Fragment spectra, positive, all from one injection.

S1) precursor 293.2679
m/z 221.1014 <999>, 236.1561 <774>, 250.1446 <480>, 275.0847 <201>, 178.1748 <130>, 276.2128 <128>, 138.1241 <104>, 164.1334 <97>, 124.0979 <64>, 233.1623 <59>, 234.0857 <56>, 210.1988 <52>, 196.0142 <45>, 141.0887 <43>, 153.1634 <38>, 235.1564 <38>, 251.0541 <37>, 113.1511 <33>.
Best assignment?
Ion formula C17H33N4+; adduct and structure open. A better scan would help confirm this. Much of the strong signal is not assigned to this ion. Elutes at 14.2 min.

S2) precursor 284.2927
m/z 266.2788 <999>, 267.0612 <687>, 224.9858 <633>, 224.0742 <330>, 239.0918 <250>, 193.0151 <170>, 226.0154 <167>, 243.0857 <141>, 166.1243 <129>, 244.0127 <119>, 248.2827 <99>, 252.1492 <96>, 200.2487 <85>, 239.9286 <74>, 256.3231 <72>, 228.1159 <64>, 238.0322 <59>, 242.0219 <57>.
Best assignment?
Best ion formula, uncertain: C18H38NO+. Much of the strong signal is not assigned to this ion. Elutes at 14.3 min.

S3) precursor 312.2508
m/z 312.2506 <999> [C18H34NO3+ (precursor)], 183.1003 <619> [C10H15O3+], 271.1659 <322>, 121.0641 <154> [C8H9O+], 128.9523 <145>, 284.2932 <125>, 95.0847 <118> [C7H11+], 227.1980 <110>, 165.0903 <103> [C10H13O2+], 109.1007 <95> [C8H13+], 234.1469 <94>, 202.8969 <69>, 274.7453 <66>, 276.7245 <62>, 225.8371 <61>.
What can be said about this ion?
Best ion formula, uncertain: C18H34NO3+. Estimated probability 0.75. Elutes at 14.6 min.

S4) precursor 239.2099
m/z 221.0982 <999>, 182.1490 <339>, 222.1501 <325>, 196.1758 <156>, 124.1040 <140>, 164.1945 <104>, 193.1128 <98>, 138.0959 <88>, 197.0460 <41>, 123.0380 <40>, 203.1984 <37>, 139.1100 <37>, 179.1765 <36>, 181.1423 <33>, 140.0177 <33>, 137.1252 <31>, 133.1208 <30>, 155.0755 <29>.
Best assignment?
Ion formula C14H27N2O+; adduct and structure open. A better scan would help confirm this. Much of the strong signal is not assigned to this ion. Elutes at 14.8 min.

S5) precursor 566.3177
m/z 507.2449 <999> [C25H41NaO7P+], 146.9809 <585> [C2H5NaO4P+], 383.2536 <278>, 566.3171 <236> [C28H50NNaO7P+ (precursor)], 361.2719 <151> [C23H37O3+], 510.2798 <74>, 104.1066 <55> [C5H14NO+], 184.0723 <49>.
Best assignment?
C28H50NNaO7P+; most likely C28H50NO7P as [M+Na]+. No structure assigned. Likely class: Glycerophospholipids. Estimated probability 0.93. Elutes at 15.1 min.

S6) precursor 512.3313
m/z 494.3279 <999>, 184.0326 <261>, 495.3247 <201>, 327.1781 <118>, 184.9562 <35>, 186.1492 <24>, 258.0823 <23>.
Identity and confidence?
Ion formula C24H51NO8P+; adduct and structure open. A better scan would help confirm this. Elutes at 15.2 min.

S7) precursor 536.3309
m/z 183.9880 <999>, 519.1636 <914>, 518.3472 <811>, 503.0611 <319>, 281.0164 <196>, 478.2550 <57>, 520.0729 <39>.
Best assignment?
Ion formula C26H51NO8P+; adduct and structure open. A better scan would help confirm this. Much of the strong signal is not assigned to this ion. Elutes at 15.6 min.

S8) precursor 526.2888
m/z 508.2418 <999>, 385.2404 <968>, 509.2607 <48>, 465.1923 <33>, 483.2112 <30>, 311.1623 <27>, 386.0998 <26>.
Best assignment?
Ion formula C27H45NO7P+; adduct and structure open. A better scan would help confirm this. Elutes at 15.7 min.

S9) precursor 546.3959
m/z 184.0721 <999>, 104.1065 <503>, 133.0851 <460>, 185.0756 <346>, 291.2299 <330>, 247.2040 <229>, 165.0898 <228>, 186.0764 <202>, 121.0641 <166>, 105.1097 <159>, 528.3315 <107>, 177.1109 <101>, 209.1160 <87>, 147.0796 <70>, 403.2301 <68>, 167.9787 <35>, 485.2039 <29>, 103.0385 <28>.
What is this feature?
Small ions: 133.0851 C6H13O3+, 121.0641 C8H9O+, 104.1065 C5H14NO+. Elutes at 16.0 min.

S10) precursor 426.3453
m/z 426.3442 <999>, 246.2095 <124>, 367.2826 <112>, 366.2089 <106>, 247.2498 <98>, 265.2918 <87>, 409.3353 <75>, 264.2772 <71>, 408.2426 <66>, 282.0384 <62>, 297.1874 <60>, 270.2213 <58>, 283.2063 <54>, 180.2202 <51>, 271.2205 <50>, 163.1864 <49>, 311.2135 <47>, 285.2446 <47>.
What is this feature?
No confident match or formula. Elutes at 16.0 min.

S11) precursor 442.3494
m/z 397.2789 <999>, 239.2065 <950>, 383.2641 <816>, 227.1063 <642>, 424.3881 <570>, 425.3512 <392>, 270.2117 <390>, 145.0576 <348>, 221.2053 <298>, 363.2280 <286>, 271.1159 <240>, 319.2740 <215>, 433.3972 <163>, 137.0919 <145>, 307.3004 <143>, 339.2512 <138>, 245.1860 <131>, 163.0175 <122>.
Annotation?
Best ion formula, uncertain: C25H48NO5+. Elutes at 16.1 min.

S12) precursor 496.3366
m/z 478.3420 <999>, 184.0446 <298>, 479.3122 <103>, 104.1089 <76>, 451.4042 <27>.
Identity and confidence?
Best ion formula, uncertain: C24H51NO7P+. A better scan would help confirm this. Much of the strong signal is not assigned to this ion. Elutes at 16.3 min.

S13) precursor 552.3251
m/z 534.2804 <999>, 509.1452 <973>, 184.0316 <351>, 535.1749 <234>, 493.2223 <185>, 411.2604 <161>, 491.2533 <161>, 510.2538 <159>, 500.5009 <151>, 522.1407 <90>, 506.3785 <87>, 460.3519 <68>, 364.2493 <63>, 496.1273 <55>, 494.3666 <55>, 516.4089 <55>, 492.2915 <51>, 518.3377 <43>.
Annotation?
Ion formula C26H51NO9P+; adduct and structure open. A better scan would help confirm this. Much of the strong signal is not assigned to this ion. Elutes at 16.4 min.

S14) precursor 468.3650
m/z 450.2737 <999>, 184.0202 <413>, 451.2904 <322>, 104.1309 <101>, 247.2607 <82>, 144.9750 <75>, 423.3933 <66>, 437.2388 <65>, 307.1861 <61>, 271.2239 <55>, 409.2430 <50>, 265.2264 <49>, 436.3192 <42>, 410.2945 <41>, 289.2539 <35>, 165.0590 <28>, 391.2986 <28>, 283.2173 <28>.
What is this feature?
Best ion formula, uncertain: C27H50NO5+. A better scan would help confirm this. Much of the strong signal is not assigned to this ion. Elutes at 16.5 min.

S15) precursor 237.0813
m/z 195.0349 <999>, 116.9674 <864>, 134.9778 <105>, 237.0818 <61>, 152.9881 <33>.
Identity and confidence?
Likely calcium adduct ion: CaC8H21O3S+. Estimated probability 0.93. Elutes at 16.5 min.

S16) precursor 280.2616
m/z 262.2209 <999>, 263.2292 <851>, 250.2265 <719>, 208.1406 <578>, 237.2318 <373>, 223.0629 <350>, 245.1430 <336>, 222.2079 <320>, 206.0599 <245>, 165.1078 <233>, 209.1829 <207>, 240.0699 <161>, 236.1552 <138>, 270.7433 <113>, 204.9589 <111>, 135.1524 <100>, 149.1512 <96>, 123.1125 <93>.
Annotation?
Best ion formula, uncertain: C18H34NO+. Much of the strong signal is not assigned to this ion. Elutes at 16.5 min.

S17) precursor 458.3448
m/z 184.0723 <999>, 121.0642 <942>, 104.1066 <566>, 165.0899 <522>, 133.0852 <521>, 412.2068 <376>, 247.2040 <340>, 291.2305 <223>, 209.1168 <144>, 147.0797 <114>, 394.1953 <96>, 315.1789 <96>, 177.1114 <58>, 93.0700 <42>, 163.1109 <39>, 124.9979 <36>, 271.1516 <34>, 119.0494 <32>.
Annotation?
Small ions: 133.0852 C6H13O3+, 121.0642 C8H9O+, 104.1066 C5H14NO+. Elutes at 16.5 min.

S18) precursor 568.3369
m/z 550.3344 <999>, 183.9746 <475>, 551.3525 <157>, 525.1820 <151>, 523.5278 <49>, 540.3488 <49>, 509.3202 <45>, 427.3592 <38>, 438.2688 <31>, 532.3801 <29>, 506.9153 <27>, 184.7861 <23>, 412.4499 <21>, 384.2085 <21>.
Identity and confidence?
Ion formula C30H51NO7P+; adduct and structure open. A better scan would help confirm this. Elutes at 16.6 min.

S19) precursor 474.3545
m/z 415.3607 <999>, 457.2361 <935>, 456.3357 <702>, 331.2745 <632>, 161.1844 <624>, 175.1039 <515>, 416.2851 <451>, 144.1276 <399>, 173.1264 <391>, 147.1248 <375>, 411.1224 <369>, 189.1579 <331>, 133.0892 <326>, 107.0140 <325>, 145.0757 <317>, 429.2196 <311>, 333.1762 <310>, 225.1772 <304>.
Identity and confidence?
Best ion formula, uncertain: C29H48NO4+. Elutes at 16.6 min.

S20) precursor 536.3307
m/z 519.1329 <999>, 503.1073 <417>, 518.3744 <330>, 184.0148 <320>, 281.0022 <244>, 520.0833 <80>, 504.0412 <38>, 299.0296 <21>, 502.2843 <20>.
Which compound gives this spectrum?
Ion formula C26H51NO8P+; adduct and structure open. A better scan would help confirm this. Much of the strong signal is not assigned to this ion. Elutes at 16.6 min.

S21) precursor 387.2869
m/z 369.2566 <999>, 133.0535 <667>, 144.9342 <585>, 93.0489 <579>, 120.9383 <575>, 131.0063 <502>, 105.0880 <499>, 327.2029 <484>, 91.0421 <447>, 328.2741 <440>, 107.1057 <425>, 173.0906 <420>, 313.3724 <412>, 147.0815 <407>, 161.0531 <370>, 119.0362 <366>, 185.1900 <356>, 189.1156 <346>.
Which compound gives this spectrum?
Ion formula C25H39O3+; adduct and structure open. A better scan would help confirm this. Much of the strong signal is not assigned to this ion. Elutes at 16.8 min.

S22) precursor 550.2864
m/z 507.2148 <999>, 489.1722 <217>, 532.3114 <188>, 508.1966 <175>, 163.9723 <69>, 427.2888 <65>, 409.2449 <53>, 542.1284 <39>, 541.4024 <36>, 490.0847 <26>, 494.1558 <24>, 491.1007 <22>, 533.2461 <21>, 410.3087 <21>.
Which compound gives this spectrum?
Ion formula C27H46NNaO7P+; adduct and structure open. A better scan would help confirm this. Much of the strong signal is not assigned to this ion. Elutes at 16.8 min.

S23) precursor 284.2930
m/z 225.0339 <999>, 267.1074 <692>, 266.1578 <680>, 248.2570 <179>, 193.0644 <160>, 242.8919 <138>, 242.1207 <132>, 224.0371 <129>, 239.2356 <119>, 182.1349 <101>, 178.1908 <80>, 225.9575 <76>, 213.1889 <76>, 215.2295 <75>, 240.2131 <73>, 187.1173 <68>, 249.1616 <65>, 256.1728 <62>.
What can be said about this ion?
Best ion formula, uncertain: C18H38NO+. Much of the strong signal is not assigned to this ion. Elutes at 16.8 min.

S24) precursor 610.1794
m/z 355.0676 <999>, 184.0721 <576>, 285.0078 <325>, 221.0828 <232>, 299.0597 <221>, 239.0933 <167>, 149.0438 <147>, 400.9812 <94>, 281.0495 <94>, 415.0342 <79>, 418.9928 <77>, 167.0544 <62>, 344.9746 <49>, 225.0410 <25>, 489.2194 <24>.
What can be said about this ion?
Likely siloxane background ion. Estimated probability 0.95. Elutes at 16.8 min.

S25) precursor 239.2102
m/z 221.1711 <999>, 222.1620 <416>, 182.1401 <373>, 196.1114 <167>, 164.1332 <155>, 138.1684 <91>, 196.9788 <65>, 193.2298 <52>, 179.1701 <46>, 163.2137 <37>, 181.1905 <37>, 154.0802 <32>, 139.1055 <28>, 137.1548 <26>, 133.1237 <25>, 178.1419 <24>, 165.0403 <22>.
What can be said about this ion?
Ion formula C14H27N2O+; adduct and structure open. A better scan would help confirm this. Much of the strong signal is not assigned to this ion. Elutes at 17.0 min.

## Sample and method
Source: Mus musculus
Strain: C57BL/6J
Method: LC-MS/MS lipidomics, HSS T3 column, Velos Orbitrap, positive mode
Material: lung
Study: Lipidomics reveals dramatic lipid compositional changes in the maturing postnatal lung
